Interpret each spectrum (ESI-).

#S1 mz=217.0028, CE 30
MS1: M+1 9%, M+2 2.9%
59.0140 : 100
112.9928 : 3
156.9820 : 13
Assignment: Precursor loses C2H4O2 to 156.9820. Small ions: 59.0140 C2H3O2-. Tentative formulas, best first: C5H5N4O4S- (100% of fragment height); C4H11O6P2- (100% of fragment height). Top candidate: [M-H]- of C5H6N4O4S. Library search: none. RT = 0.7 min

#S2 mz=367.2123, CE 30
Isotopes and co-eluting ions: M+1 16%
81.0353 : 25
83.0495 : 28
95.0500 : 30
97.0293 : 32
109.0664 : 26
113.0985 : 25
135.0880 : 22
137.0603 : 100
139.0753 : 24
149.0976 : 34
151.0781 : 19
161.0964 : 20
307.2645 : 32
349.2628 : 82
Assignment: C20H31O6-; most likely C20H32O6 as [M-H]-. No structure assigned. RT = 0.7 min.
Fragment ions: 81.0353 C5H5O- | 83.0495 C5H7O- | 95.0500 C6H7O- | 97.0293 C5H5O2- | 109.0664 C7H9O- | 137.0603 C8H9O2- | 139.0753 C8H11O2- | 149.0976 C10H13O- | 161.0964 C11H13O-

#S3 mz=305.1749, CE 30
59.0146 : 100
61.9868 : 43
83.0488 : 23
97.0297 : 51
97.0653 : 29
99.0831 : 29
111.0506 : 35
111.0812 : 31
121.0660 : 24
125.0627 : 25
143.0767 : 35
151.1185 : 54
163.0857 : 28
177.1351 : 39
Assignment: Ion formula probably C18H25O4-. The spectrum may be mixed. RT = 0.7 min

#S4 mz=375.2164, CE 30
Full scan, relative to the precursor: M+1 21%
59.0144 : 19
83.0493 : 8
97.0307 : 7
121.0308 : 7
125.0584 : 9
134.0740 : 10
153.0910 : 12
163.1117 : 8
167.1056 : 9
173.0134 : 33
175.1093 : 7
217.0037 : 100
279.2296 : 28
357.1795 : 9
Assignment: Ion formula probably C22H31O5-. Much of the strong signal is not assigned to this ion. RT = 0.7 min

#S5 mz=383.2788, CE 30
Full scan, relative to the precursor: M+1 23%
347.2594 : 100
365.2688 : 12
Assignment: C22H39O5-; most likely C22H40O5 as [M-H]-. No structure assigned. Likely class: Fatty Acyls. RT = 0.7 min.
Fragment ions: 347.2594 C22H35O3- | 365.2688 C22H37O4-
Chance of each structure for C22H40O5 [M-H]-: CCCCC(C)CC(O)CCC1C(O)CC(=O)C1CCCCCCC(=O)O (in silico), p=0.07 | CCCCC(C)(O)CC=CC1C(O)CC(=O)C1CCCCCCC(O)CO, p=0.03 | CCCCC(C)(C)C(O)CCC1C(O)CC(=O)C1CCCCCCC(=O)O (in silico), p=0.03 | none of these, p=0.87

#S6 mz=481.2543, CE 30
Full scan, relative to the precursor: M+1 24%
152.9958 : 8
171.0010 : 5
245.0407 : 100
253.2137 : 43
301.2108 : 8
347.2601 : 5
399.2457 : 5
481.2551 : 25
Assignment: Composition C22H42O9P-; not identified further. RT = 0.7 min

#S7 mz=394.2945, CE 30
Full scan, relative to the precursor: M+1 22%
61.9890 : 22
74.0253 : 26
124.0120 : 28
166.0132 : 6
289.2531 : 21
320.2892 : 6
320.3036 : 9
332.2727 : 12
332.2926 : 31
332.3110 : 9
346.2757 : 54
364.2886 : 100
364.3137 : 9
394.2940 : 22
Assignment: Composition C23H40NO4-; not identified further. RT = 0.7 min

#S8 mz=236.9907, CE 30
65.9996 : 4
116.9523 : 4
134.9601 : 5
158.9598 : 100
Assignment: Likely inorganic or metal-containing ion. The spectrum may be mixed. RT = 0.7 min

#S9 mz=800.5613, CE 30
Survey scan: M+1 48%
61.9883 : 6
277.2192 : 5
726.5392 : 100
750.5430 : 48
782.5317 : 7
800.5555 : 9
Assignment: Ion formula probably C45H80NNaO7P-. This ion alone may not settle the call. RT = 0.7 min

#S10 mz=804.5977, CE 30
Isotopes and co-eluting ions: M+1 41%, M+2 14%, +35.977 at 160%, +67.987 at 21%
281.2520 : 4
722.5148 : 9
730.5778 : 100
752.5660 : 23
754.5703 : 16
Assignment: Ion formula probably C45H83NNaO9-. This ion alone may not settle the call. RT = 0.7 min

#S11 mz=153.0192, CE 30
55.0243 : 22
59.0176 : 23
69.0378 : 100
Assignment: C7H5O4-; most likely C7H6O4 as [M-H]-. No structure assigned. Much of the strong signal is not assigned to this ion. RT = 0.7 min

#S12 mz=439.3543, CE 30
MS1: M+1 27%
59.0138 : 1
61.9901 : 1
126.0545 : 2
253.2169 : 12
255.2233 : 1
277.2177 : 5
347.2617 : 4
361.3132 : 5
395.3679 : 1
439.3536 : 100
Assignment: Small ions: 59.0138 C2H3O2-. Tentative formulas, best first: C25H47N2O4- (58% of fragment height); C30H47O2- (64% of fragment height). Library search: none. RT = 0.7 min

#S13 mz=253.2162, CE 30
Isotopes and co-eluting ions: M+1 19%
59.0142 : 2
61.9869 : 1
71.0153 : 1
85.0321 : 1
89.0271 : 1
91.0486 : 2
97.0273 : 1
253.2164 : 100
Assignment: Composition C16H29O2-; not identified further. A better scan would help confirm this. RT = 0.7 min

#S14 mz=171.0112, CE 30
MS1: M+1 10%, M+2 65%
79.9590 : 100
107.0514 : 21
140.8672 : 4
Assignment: Ion formula probably C7H5O5-. The selected precursor is its M+2 isotope peak. RT = 0.8 min

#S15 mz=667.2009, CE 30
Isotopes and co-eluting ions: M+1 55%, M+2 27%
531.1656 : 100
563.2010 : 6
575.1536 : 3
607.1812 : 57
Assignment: Ion formula probably C34H35O14-. RT = 0.8 min.
Fragment ions: 531.1656 C30H27O9- | 607.1812 C32H31O12-

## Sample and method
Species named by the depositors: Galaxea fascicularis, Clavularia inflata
Mass spectrometer: ABI Sciex 6600 TripleTOF
Time: 72 h
Treatment: heat stress (33 °C)
Material: whole coral holobiont
Method: HILIC, negative mode
Study: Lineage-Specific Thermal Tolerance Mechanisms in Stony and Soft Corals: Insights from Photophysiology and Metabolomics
